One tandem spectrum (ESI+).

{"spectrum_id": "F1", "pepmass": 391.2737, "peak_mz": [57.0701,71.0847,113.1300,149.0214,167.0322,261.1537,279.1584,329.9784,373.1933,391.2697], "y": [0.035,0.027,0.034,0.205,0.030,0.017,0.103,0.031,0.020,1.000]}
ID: Formula: undetermined. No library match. RT 882 s.

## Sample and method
Species: Mus musculus
Mass spectrometer: 6545 Q-TOF LC/MS
Preparation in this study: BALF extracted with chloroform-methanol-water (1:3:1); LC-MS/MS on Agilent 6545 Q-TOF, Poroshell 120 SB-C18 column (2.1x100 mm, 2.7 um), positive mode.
Run details: extract: chloroform-methanol-water (1:3:1); latitude and longitude as deposited: 40.00 N, 83.02 W; health: ARDS model; material: bronchoalveolar lavage fluid; treatment: LPS ARDS plus IL10 engineered EVs
Dataset: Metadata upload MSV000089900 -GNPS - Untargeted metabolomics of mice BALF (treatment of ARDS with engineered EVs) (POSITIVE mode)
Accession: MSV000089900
